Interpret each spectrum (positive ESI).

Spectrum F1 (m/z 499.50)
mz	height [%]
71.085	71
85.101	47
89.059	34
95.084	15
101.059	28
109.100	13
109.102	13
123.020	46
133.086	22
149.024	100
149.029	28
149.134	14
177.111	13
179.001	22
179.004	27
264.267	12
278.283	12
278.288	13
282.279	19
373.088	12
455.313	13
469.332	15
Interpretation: By mass alone: 133.086 C6H13O3+, 85.101 C6H13+. Formula: undetermined. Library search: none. Elutes at 13.4 min.

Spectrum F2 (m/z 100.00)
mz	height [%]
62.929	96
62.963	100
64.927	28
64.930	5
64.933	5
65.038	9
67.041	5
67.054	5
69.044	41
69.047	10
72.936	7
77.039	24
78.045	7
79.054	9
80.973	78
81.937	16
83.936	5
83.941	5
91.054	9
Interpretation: Formula: undetermined. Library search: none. Elutes at 13.4 min.

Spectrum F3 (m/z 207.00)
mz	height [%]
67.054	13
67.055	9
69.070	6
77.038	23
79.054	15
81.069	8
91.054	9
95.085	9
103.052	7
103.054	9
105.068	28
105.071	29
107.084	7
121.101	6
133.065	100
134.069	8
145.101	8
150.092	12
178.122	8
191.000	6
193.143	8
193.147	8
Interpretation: Formula: undetermined. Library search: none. Elutes at 13.4 min.

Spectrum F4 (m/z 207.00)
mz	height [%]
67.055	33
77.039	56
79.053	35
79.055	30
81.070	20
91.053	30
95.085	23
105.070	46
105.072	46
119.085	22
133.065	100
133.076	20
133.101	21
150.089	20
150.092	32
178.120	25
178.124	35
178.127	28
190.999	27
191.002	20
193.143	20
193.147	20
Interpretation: Formula: undetermined. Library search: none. Elutes at 13.4 min.

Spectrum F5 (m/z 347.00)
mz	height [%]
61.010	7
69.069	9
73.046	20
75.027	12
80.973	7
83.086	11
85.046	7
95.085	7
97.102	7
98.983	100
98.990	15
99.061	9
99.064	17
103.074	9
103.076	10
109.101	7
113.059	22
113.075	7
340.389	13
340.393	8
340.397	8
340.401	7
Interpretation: By mass alone: 109.101 C8H13+, 97.102 C7H13+, 83.086 C6H11+. Formula: undetermined. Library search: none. Elutes at 13.4 min.

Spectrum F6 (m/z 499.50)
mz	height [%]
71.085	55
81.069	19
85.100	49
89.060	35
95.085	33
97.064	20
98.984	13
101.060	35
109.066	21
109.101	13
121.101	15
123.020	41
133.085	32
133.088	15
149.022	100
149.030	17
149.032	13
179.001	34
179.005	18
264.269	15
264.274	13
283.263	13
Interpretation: By mass alone: 121.101 C9H13+, 109.101 C8H13+, 101.060 C5H9O2+, 89.060 C4H9O2+. Formula: undetermined. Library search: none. Elutes at 13.4 min.

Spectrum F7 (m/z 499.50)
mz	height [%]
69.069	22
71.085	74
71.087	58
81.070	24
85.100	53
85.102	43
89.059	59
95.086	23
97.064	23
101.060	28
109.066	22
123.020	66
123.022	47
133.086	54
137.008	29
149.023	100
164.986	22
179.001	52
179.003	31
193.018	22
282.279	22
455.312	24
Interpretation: By mass alone: 133.086 C6H13O3+, 101.060 C5H9O2+, 97.064 C6H9O+, 95.086 C7H11+, 81.070 C6H9+. Formula: undetermined. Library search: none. Elutes at 13.4 min.

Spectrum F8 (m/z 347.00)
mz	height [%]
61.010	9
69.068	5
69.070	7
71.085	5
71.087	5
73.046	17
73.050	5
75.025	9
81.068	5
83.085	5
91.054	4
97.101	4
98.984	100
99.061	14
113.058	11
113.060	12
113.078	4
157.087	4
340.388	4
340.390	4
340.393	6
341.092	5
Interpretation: By mass alone: 113.060 C6H9O2+, 69.070 C5H9+. Formula: undetermined. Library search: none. Elutes at 13.4 min.

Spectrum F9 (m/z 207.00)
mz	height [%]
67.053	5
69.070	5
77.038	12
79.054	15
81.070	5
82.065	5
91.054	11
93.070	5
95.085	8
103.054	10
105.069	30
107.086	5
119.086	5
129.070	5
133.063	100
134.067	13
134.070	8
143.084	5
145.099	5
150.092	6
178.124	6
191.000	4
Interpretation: Formula: undetermined. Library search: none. Elutes at 13.4 min.

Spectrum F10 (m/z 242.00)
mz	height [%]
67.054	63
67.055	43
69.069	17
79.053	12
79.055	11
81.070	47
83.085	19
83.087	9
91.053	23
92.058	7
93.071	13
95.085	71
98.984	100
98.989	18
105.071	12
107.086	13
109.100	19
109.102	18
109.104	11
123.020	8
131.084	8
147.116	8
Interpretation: Formula: undetermined. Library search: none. Elutes at 13.4 min.

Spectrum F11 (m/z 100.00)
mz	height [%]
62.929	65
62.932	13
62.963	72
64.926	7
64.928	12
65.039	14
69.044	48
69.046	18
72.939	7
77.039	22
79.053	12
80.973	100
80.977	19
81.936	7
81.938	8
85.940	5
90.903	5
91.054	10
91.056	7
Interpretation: Formula: undetermined. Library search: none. Elutes at 13.4 min.

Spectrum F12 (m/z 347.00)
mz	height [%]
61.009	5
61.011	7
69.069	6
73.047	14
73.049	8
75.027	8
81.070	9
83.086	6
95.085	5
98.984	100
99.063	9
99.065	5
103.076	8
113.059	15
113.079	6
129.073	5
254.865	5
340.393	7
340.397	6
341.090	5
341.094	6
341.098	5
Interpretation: By mass alone: 83.086 C6H11+, 81.070 C6H9+. Formula: undetermined. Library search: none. Elutes at 13.4 min.

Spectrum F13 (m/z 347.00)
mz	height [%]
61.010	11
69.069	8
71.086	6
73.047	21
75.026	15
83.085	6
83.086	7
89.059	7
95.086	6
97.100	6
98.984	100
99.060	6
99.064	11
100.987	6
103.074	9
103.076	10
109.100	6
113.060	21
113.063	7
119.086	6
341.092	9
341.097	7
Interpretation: By mass alone: 119.086 C9H11+, 113.060 C6H9O2+, 95.086 C7H11+, 71.086 C5H11+. Formula: undetermined. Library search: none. Elutes at 13.4 min.

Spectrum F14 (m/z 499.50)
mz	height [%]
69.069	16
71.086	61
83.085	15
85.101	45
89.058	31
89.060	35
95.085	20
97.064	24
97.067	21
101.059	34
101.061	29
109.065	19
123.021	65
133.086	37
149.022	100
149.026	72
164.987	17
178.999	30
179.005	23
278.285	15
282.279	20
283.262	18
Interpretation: By mass alone: 133.086 C6H13O3+, 109.065 C7H9O+, 89.060 C4H9O2+, 85.101 C6H13+, 71.086 C5H11+. Formula: undetermined. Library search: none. Elutes at 13.4 min.

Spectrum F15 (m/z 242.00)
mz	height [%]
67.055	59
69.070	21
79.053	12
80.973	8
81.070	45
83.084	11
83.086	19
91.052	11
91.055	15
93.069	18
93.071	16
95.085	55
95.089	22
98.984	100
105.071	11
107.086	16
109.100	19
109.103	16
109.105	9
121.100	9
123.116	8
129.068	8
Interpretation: Formula: undetermined. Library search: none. Elutes at 13.4 min.

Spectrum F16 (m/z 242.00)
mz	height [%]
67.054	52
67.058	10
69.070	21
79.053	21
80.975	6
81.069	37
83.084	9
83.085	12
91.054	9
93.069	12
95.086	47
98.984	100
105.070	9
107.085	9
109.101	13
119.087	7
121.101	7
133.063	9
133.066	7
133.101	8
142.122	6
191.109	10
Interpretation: Formula: undetermined. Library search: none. Elutes at 13.4 min.

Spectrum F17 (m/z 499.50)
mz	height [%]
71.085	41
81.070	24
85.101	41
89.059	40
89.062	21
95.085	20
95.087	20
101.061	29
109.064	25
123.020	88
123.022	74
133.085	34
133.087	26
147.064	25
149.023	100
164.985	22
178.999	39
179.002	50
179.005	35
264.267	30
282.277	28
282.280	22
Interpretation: By mass alone: 85.101 C6H13+, 81.070 C6H9+. Formula: undetermined. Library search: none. Elutes at 13.4 min.

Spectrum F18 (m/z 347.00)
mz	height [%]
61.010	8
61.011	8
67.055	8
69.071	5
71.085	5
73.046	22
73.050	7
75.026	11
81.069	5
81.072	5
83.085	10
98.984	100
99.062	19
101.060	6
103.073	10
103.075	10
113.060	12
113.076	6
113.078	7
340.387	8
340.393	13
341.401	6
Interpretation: By mass alone: 113.060 C6H9O2+, 103.075 C5H11O2+, 101.060 C5H9O2+, 67.055 C5H7+. Formula: undetermined. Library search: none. Elutes at 13.4 min.

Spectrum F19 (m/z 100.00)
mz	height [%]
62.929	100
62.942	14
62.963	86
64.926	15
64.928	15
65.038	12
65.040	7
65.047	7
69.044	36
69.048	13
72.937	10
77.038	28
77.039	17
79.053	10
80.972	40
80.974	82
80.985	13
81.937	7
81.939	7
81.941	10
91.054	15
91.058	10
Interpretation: Formula: undetermined. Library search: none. Elutes at 13.4 min.

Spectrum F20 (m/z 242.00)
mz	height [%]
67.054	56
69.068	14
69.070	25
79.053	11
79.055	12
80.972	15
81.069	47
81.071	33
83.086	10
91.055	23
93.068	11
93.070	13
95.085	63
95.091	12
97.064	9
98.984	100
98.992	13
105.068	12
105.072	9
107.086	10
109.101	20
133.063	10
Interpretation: Formula: undetermined. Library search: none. Elutes at 13.4 min.

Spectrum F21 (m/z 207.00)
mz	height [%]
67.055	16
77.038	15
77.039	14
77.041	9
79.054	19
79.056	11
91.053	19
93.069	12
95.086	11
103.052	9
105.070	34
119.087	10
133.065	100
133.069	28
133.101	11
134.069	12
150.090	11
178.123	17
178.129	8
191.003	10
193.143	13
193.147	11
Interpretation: Formula: undetermined. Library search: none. Elutes at 13.4 min.

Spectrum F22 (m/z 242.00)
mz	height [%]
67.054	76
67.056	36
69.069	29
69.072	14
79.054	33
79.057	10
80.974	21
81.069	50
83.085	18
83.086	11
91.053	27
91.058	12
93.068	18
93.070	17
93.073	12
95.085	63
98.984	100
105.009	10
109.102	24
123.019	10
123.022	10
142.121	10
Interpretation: Formula: undetermined. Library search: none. Elutes at 13.4 min.

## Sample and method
Run type: blank
Method: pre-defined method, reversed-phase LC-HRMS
